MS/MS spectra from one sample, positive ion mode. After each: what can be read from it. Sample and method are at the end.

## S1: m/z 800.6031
strong (>30%): 104.1066 [C5H14NO+] 132.1016 [C6H14NO2+] 800.6018 [C48H82NO8+ precursor]
medium (5-30%): 105.1098 178.1070 [C7H16NO4+]
weak (<5%): 86.0959 133.1051 472.3605
Identity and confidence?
Tentative composition C48H82NO8+. Observed at 574 s.

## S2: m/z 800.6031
strong (>30%): 472.3627 [C26H50NO6+] 544.3622 [C32H50NO6+] 800.6021 [C48H82NO8+ precursor]
medium (5-30%): 473.3655 490.3731 [C26H52NO7+] 545.3665 562.3734 [C32H52NO7+] 563.3757 756.6118 [C47H82NO6+ loss of CO2] 757.6177 797.5455
weak (<5%): 529.3655 726.5997 [C46H80NO5+ loss of C2H2O3] 798.5497
What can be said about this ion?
Tentative composition C48H82NO8+. Observed at 574 s.

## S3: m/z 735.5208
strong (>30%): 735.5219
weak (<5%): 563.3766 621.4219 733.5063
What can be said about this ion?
Tentative composition C37H76NaO12+. This ion alone may not settle the call. Observed at 579 s.

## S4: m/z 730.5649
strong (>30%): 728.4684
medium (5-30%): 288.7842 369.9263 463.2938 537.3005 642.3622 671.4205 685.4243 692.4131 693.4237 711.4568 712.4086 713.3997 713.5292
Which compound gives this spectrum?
Tentative composition C37H80NO12+. This scan alone may not settle the call. Observed at 579 s.

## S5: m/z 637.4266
strong (>30%): 637.4272 [C34H62NaO9+ precursor]
medium (5-30%): 331.1718 [C14H28NaO7+] 551.3176 [C28H48NaO9+ loss of C6H14]
weak (<5%): 199.0929 [C8H16NaO4+] 243.1195 [C10H20NaO5+] 271.1494 287.1460 [C12H24NaO6+] 347.1676 375.1979 [C16H32NaO8+] 469.2404 [C22H38NaO9+] 511.2871 [C25H44NaO9+] 565.3318 [C29H50NaO9+ loss of C5H12] 595.3788 [C31H56NaO9+ loss of C3H6] 635.4642
Which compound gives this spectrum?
Tentative composition C34H62NaO9+. Confidence 0.60. Observed at 581 s.

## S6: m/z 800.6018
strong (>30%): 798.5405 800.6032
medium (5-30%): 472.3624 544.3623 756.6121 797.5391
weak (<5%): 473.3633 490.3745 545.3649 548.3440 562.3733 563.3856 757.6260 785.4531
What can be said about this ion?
The ion is C48H82NO8+. This scan alone may not settle the call. Observed at 583 s.

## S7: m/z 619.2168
strong (>30%): 532.2098 [C34H30NO5+ loss of CHN3O2]
medium (5-30%): 471.2175 472.2252 [C33H30NO2+] 473.2301 488.2202 [C33H30NO3+] 497.1968 498.2028 499.2102 515.2075 533.2131 557.2176 [C34H29N4O4+ loss of CH2O3] 559.1968 [C33H27N4O5+ loss of C2H4O2] 575.2278 [C34H31N4O5+ loss of CO2] 591.2235 [C34H31N4O6+ loss of CO]
What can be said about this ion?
Tentative composition C35H31N4O7+. Confidence 0.51. Observed at 586 s.

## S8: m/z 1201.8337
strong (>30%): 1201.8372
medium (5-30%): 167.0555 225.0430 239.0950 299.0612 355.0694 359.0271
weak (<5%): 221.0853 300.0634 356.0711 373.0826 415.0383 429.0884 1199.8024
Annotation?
Tentative composition C60H122NaO21+. This ion alone may not settle the call. Observed at 590 s.

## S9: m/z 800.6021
strong (>30%): 104.1067 [C5H14NO+] 132.1017 [C6H14NO2+] 283.2627 [C18H35O2+] 800.6026 [C48H82NO8+ precursor]
medium (5-30%): 105.1099 133.0857 178.1073 [C7H16NO4+]
weak (<5%): 86.0959 133.1048 177.1111 284.2667 472.3633 [C26H50NO6+]
Identity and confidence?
Tentative composition C48H82NO8+. Observed at 590 s.

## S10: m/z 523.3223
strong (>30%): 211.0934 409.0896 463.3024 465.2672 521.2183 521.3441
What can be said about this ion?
The ion is C27H48NaO8+. This scan alone may not settle the call. Observed at 595 s.

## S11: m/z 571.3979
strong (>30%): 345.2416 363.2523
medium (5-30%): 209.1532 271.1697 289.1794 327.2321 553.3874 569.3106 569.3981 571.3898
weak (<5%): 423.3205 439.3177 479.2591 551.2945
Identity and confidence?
Precursor loses H2O to 553.3874. Ranked ion formulas (unconfirmed): C35H55O6+ 0.84; C33H56NaO6+ 0.14. Under C35H55O6+: assigned ions: 553.3874 C35H53O5+, 363.2523 C22H35O4+, 345.2416 C22H33O3+, 327.2321 C22H31O2+, 289.1794 C18H25O3+, 271.1697 C18H23O2+, 209.1532 C13H21O2+. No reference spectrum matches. Observed at 603 s.

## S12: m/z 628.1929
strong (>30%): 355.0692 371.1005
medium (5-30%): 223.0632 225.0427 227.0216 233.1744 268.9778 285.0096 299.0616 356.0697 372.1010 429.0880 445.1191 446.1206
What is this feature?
Likely siloxane background ion. This scan alone may not settle the call. Confidence 0.93. Observed at 604 s.

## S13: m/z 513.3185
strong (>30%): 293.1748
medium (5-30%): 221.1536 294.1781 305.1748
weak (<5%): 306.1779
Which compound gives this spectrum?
Ranked ion formulas (unconfirmed): C26H45N2O8+ 0.12. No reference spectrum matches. Observed at 605 s.

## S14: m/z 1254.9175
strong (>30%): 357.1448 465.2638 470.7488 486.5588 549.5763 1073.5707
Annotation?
The ion is C63H132NO22+. This scan alone may not settle the call. Some main peaks are unassigned, so the spectrum may be mixed. Observed at 606 s.

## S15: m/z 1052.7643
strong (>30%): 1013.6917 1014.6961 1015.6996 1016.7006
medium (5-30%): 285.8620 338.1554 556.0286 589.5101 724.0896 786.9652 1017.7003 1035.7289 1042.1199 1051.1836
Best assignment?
Tentative composition C52H110NO19+. This scan alone may not settle the call. Observed at 608 s.

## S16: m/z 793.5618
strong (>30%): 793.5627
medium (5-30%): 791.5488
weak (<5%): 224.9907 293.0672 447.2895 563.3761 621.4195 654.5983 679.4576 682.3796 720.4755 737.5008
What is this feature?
The ion is C40H82NaO13+. This ion alone may not settle the call. Observed at 613 s.

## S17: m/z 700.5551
strong (>30%): 683.5297 [C36H75O11+ loss of NH3]
medium (5-30%): 311.2935 [C20H39O2+] 313.3114 357.3348 [C22H45O3+] 459.2778 [C20H43O11+] 639.5023 [C34H71O10+ loss of C2H7NO] 684.5315
weak (<5%): 265.1638 595.4769 670.4507 670.9492 681.5084 698.4524 698.5560
Best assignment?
Ion C36H78NO11+, likely [M+NH4]+ of C36H74O11; structure open. Confidence 0.83. Observed at 615 s.
Possible structures for C36H74O11 [M+NH4]+ (probability): CCCCCCCCCCCCCCCCOCCOCCOCCOCCOCCOCCOCCOCCOCCOCCO: 0.48; not listed: 0.52

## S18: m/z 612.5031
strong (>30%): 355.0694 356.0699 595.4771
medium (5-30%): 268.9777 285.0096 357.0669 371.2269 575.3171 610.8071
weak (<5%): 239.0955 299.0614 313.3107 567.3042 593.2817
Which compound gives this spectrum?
Tentative composition C32H70NO9+. Some main peaks are unassigned, so the spectrum may be mixed. Observed at 617 s.

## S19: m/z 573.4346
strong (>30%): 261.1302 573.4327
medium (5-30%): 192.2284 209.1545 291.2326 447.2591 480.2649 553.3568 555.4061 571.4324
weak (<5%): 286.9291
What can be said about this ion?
Tentative composition C30H62NaO8+. This ion alone may not settle the call. Observed at 619 s.

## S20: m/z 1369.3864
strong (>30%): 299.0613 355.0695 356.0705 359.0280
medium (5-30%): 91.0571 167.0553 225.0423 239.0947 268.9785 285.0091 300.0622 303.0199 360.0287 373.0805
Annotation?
Likely siloxane background ion. Confidence 0.95. Observed at 620 s.

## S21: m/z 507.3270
strong (>30%): 507.3284 [C27H48NaO7+ precursor]
medium (5-30%): 243.1196 [C10H20NaO5+] 381.1878 [C18H30NaO7+] 421.2183 [C21H34NaO7+ loss of C6H14] 505.3323
weak (<5%): 155.0695 [C8H11O3+] 171.0646 [C8H11O4+] 259.1161 490.4187
Best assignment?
Ion C27H48NaO7+, likely [M+Na]+ of C27H48O7; structure open. Confidence 0.83. Observed at 620 s.
Possible structures for C27H48O7 [M+Na]+ (probability): CCCCCCC(C)(C)c1ccc(OCCOCCOCCOCCOCCOCCO)cc1: 0.19; CCC(C)(CC(C)(C)C)c1ccc(OCCOCCOCCOCCOCCOCCO)cc1 (in silico): 0.04; CCCCCC(C)(CC)c1ccc(OCCOCCOCCOCCOCCOCCO)cc1: 0.03; CCC(C)(C)CC(C)(C)c1ccc(OCCOCCOCCOCCOCCOCCO)cc1 (in silico): 0.03; not listed: 0.71

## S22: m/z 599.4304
strong (>30%): 373.2726 [C24H37O3+] 391.2838 [C24H39O4+]
medium (5-30%): 209.1534 [C13H21O2+] 299.1999 [C20H27O2+] 317.2076 355.2638 [C24H35O2+] 373.2336 374.2371 374.2767 392.2901 540.1390 581.4191 [C37H57O5+ loss of H2O] 597.3324
weak (<5%): 539.1421
What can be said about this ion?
Tentative composition C37H59O6+. Confidence 0.60. Observed at 622 s.

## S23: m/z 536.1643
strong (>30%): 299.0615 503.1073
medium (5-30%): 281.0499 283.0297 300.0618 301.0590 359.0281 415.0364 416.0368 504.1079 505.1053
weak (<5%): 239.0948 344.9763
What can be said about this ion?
Likely siloxane background ion. Confidence 0.95. Observed at 626 s.

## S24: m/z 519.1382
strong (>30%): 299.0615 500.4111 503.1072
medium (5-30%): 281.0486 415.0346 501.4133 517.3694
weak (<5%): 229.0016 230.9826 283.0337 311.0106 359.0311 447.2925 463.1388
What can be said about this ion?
Likely siloxane background ion. Confidence 0.95. Observed at 628 s.

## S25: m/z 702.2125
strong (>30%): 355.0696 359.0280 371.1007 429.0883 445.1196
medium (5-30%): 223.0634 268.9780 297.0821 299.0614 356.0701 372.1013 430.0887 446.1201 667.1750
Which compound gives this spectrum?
Likely siloxane background ion. Confidence 0.95. Observed at 629 s.

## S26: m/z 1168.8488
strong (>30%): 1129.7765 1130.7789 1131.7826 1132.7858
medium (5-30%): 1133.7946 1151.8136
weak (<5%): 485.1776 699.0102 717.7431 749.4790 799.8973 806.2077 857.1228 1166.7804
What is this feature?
Tentative composition C58H122NO21+. This scan alone may not settle the call. Some main peaks are unassigned, so the spectrum may be mixed. Observed at 639 s.

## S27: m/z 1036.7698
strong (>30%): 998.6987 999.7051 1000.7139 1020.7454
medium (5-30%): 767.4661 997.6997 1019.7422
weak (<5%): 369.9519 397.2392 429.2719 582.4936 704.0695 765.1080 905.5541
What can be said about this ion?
Tentative composition C52H110NO18+. This scan alone may not settle the call. Some main peaks are unassigned, so the spectrum may be mixed. Observed at 641 s.

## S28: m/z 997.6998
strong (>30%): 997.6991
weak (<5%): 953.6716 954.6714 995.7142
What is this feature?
The ion is C50H102NaO17+. This ion alone may not settle the call. Observed at 643 s.

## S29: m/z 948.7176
strong (>30%): 931.6907 [C48H99O16+ loss of NH3] 932.6986
medium (5-30%): 309.1919 [C14H29O7+] 341.3419 [C22H45O2+] 385.3695 [C27H47N+•] 679.4111 [C30H63O16+] 911.6486
Which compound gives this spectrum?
Ion C48H102NO16+, likely [M+NH4]+ of C48H98O16; structure open. This scan alone may not settle the call. Confidence 0.83. Observed at 644 s.
Possible structures for C48H98O16 [M+NH4]+ (probability): CCCCCCCCCCCCCCCCCCOCCOCCOCCOCCOCCOCCOCCOCCOCCOCCOCCOCCOCCOCCOCCO: 0.39; not listed: 0.61

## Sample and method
Organism or sample type: Ostreopsis
Acquired on: LTQ Orbitrap Elite
Preparation in this study: Culture supernatant extracted by solid phase extraction on PPL at pH 2 or pH 8, eluted with methanol; LC-MS/MS on LTQ Orbitrap Elite, HCD 25 fragmentation in some runs.
This injection: material: culture supernatant; extract: PPL solid phase extraction at pH 8; method: HCD 25 fragmentation
Title: Non-targted LC-MS/MS of Ostreopsis exometabolome from culture PPL extracts and PLTX standard
Keywords: Ostreopsis, DOM, exometabolome
MassIVE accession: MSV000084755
